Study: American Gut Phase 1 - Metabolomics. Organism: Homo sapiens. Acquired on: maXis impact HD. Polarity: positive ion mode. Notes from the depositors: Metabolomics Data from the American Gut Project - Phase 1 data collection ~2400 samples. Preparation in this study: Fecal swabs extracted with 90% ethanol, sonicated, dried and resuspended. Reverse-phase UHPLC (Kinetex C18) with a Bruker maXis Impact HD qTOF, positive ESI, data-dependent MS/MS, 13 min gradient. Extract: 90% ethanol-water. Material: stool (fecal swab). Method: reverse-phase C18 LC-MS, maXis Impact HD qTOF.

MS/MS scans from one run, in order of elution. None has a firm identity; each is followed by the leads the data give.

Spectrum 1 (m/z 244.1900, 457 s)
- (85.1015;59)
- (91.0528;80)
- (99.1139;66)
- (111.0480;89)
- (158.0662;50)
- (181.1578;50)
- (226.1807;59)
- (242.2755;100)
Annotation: Tentative composition C13H26NO3+.

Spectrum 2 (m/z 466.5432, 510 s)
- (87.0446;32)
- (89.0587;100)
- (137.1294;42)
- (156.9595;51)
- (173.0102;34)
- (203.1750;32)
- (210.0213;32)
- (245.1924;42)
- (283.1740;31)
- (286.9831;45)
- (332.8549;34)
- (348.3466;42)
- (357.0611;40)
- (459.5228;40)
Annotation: Small ions: 89.0587 C4H9O2+, 87.0446 C4H7O2+. Possible markers: 89.0587 (polyethylene glycol unit). No formula scored well. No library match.

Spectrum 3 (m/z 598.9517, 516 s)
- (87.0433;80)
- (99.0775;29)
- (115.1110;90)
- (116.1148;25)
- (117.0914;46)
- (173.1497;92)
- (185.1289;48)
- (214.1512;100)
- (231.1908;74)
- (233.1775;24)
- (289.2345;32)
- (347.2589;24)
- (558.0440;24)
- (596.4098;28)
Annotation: Small ions: 117.0914 C6H13O2+, 87.0433 C4H7O2+. No formula scored well. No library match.

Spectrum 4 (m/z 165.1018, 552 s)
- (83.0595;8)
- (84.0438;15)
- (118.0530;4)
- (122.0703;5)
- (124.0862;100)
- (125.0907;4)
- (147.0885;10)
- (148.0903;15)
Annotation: Small ions: 124.0862 C6H10N3+, 84.0438 C4H6NO+, 83.0595 C4H7N2+. Possible markers: 84.0438 (glutamate or glutamine fragment). No formula scored well. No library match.

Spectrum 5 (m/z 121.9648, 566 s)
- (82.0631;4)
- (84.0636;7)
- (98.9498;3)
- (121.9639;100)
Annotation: Likely inorganic or metal-containing ion. A better scan would help confirm this. Estimated probability 0.52.

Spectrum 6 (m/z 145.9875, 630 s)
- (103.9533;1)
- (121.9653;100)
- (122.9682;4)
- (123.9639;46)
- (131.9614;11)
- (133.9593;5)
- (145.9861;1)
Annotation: Likely inorganic or metal-containing ion. Estimated probability 0.80.

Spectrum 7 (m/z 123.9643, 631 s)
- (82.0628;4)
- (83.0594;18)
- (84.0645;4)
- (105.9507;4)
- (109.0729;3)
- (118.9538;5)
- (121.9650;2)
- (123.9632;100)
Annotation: Likely inorganic or metal-containing ion. A better scan would help confirm this. Estimated probability 0.66.
